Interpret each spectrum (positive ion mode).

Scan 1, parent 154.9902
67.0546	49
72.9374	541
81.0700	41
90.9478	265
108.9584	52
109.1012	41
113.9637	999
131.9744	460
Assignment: Likely inorganic or metal-containing ion. RT 4.0 min.

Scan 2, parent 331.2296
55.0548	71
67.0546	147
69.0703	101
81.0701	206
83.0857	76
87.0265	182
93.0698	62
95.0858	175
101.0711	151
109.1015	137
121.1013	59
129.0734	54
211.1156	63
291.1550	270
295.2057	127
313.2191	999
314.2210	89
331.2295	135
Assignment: Mass differences fit H2O to 313.2191. C18H35O3S+; most likely C18H34O3S as [M+H]+. No structure assigned. RT 4.0 min.
Candidates for C18H34O3S [M+H]+, with the chance of each: O=C(O)CCCCCCCC1CCC(CCCCCCO)S1 (in silico): 0.07; 8-[3-[(2R)-2-hydroxyoctyl]thiiran-2-yl]octanoic acid, CCCCCCC(O)CC1SC1CCCCCCCC(=O)O: 0.04; none of these: 0.89

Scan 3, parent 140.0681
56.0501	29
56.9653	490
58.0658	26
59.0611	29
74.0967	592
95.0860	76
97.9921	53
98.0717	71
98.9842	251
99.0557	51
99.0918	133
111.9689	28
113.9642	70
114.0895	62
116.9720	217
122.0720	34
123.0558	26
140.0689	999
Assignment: Tentative composition C5H11NNaO2+. This spectrum alone may not be enough to confirm it. Much of the strong signal is not assigned to this ion. RT 4.0 min.

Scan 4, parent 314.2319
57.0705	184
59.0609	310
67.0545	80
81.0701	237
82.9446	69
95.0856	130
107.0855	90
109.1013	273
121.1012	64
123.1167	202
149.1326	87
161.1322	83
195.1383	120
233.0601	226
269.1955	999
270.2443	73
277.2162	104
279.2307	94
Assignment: The ion is C17H32NO4+. This scan alone may not settle the call. Much of the strong signal is not assigned to this ion. RT 4.0 min.

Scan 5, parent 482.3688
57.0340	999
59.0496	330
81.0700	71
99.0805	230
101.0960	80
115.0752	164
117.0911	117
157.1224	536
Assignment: C24H52NO8+; most likely C24H48O8 as [M+NH4]+. No structure assigned. RT 4.0 min.
Candidates for C24H48O8 [M+NH4]+, with the chance of each: C=CCOCC(C)OCC(C)OCC(C)OCC(C)OCC(C)OCC(C)OCC(C)O (in silico): 0.22; none of these: 0.78

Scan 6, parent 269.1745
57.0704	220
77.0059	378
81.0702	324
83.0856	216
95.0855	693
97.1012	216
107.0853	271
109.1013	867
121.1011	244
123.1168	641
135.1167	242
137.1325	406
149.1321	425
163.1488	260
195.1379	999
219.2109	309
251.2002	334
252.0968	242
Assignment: Mass differences fit C5H8O4 to 137.1325, C6H10O4 to 123.1168. C15H25O4+; most likely C15H24O4 as [M+H]+. No structure assigned. This scan alone may not settle the call. RT 4.0 min.

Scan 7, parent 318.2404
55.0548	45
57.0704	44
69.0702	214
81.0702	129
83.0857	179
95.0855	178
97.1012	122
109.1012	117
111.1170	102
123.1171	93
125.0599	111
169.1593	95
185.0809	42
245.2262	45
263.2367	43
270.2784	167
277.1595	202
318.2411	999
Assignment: Small ions: 125.0599 C7H9O2+, 111.1170 C8H15+, 109.1012 C8H13+, 97.1012 C7H13+, 95.0855 C7H11+, 83.0857 C6H11+, 81.0702 C6H9+, 69.0702 C5H9+. Formula: undetermined. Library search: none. RT 4.0 min.

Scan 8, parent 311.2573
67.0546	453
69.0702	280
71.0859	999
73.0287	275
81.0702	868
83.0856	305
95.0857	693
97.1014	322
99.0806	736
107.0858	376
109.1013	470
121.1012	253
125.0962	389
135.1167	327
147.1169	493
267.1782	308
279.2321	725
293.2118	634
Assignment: Mass differences fit CH4O to 279.2321. A weak lead: FA 18:2;O methyl ester, C19H34O3, [M+H]+. RT 4.0 min.

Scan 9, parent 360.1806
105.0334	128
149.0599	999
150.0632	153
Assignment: Tentative composition C20H26NO5+. RT 4.1 min.

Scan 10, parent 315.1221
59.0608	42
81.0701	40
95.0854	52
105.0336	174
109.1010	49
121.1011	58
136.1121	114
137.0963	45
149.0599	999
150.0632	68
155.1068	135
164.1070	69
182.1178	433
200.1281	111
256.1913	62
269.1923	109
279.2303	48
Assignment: [M+H]+ of C18H18O5, probably Diethylene glycol dibenzoate, O=C(OCCOCCOC(=O)c1ccccc1)c1ccccc1. RT 4.1 min.
Candidates for C18H18O5 [M+H]+, with the chance of each: Diethylene glycol dibenzoate, O=C(OCCOCCOC(=O)c1ccccc1)c1ccccc1: 0.83; none of these: 0.17

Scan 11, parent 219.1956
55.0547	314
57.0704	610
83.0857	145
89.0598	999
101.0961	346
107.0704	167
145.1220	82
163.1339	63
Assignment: [M+H]+ of C12H26O3, probably 1-[2-(2-butoxyethoxy)ethoxy]butane, CCCCOCCOCCOCCCC. RT 4.1 min.
Candidates for C12H26O3 [M+H]+, with the chance of each: 1-[2-(2-butoxyethoxy)ethoxy]butane, CCCCOCCOCCOCCCC: 0.72; none of these: 0.28

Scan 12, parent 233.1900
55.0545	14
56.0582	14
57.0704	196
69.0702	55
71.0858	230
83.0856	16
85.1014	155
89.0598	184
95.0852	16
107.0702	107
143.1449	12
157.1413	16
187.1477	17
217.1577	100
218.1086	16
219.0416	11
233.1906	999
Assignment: Tentative composition C16H25O+. RT 4.1 min.
Candidates for C16H24O [M+H]+, with the chance of each: 1-(3,5-ditert-butylphenyl)ethanone, CC(=O)c1cc(C(C)(C)C)cc(C(C)(C)C)c1: 0.10; none of these: 0.90

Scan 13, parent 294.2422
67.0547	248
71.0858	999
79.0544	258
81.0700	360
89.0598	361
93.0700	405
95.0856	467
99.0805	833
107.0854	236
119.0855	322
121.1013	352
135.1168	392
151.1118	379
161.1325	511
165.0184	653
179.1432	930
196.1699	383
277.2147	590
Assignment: A weak lead: FA 18:3;O amide, C18H31NO2, [M+H]+. RT 4.1 min.

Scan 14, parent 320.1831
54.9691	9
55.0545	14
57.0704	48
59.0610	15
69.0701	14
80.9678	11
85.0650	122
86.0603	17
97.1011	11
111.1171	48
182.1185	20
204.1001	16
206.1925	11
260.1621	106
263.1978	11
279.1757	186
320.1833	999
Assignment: Mass differences fit C2H4O2 to 260.1621. C16H27NNaO4+; most likely C16H27NO4 as [M+Na]+. No structure assigned. Another ion of the same compound would help confirm this. RT 4.1 min.

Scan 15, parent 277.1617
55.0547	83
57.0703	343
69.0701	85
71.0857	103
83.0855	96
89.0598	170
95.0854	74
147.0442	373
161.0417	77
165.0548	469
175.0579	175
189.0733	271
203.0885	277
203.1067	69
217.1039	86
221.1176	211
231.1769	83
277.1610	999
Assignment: Small ions: 95.0854 C7H11+, 83.0855 C6H11+, 71.0857 C5H11+, 69.0701 C5H9+, 57.0703 C4H9+, 55.0547 C4H7+. Formula: undetermined. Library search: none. RT 4.1 min.

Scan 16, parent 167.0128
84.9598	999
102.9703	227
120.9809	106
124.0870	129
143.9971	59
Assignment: Reads as calcium adduct ion (CaC5H7N2O2+). RT 4.1 min.

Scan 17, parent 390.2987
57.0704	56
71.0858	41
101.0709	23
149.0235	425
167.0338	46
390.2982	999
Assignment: Tentative composition C24H40NO3+. Likely class: Benzene and substituted derivatives. RT 4.2 min.

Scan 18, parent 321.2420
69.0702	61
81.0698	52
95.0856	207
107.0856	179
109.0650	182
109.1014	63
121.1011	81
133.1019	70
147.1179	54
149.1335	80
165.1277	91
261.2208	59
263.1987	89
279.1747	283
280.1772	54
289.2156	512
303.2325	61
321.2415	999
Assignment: Mass differences fit H2O to 303.2325, CH4O to 289.2156, C2H4O2 to 261.2208. C20H33O3+; most likely C20H32O3 as [M+H]+. No structure assigned. RT 4.2 min.
Candidates for C20H32O3 [M+H]+, with the chance of each: CC1(O)CC23CCC4C(C)(C(=O)O)CCCC4(C)C2CCC1C3: 0.20; CC1(C(=O)O)CCCC2(C)C3CCC4CC3(CCC12)CC4CO: 0.14; CC1(C(=O)O)CCCC2(C)C3CCC4(CO)CCC3(CCC12)C4: 0.10; CC12CCC3C(CCC4C(C)(C(=O)O)CCCC34C)(CC1O)C2: 0.04; CC1(O)CC23CCC4C5(C)CCCC4(C(O)OC5)C2CCC1C3: 0.03; none of these: 0.49

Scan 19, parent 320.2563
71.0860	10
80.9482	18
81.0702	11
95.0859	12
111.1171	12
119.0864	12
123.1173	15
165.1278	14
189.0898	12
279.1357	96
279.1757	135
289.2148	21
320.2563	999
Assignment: Mass differences fit CH5N to 289.2148. Small ions: 123.1173 C9H15+, 119.0864 C9H11+, 111.1171 C8H15+, 95.0859 C7H11+, 81.0702 C6H9+, 71.0860 C5H11+. Formula: undetermined. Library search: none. RT 4.2 min.

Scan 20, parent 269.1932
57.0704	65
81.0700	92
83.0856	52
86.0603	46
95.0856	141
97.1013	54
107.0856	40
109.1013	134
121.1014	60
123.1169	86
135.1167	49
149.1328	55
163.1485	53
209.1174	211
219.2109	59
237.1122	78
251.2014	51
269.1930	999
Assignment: Small ions: 149.1328 C11H17+, 123.1169 C9H15+, 121.1014 C9H13+, 109.1013 C8H13+, 97.1013 C7H13+, 95.0856 C7H11+, 81.0700 C6H9+, 57.0704 C4H9+. Formula: undetermined. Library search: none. RT 4.2 min.

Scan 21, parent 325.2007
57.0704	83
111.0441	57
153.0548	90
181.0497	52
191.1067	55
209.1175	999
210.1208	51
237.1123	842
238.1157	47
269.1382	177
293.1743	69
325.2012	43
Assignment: Mass differences fit C4H8 to 269.1382. C18H29O5+; most likely C18H28O5 as [M+H]+. No structure assigned. RT 4.2 min.

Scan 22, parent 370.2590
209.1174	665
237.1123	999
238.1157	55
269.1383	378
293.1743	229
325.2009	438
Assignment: Mass differences fit C2H7N to 325.2009. Tentative composition C20H36NO5+. RT 4.2 min.

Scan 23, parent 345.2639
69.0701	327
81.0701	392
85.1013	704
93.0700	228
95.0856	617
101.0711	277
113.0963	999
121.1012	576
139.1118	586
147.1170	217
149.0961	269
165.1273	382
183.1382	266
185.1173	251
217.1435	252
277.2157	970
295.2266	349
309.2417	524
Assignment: Mass differences fit 2 H2O to 309.2417. A weak lead: FA 18:1;O3 methyl ester, C19H36O5, [M+H]+. RT 4.2 min.

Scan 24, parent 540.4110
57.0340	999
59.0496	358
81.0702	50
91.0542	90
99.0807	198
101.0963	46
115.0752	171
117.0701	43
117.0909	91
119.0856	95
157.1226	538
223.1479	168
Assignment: C27H58NO9+; most likely C27H54O9 as [M+NH4]+. No structure assigned. RT 4.2 min.
Candidates for C27H54O9 [M+NH4]+, with the chance of each: C=CCOCC(C)OCC(C)OCC(C)OCC(C)OCC(C)OCC(C)OCC(C)OCC(C)O (in silico): 0.19; C=CCOC(C)COC(C)COC(C)COC(C)COC(C)COC(C)COC(C)COC(C)CO (in silico): 0.03; none of these: 0.78

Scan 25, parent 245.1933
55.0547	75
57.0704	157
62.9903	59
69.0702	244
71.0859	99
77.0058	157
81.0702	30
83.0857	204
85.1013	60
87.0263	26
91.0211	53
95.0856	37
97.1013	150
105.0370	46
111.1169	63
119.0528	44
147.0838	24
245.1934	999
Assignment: C14H29OS+; most likely C14H28OS as [M+H]+. No structure assigned. RT 4.2 min.

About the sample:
Source given for the study: environmental samples
Instrument: Q Exactive
Preparation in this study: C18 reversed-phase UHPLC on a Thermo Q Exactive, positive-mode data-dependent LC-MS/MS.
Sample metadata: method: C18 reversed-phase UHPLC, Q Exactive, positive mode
Study: EMP 500 Metabolomics
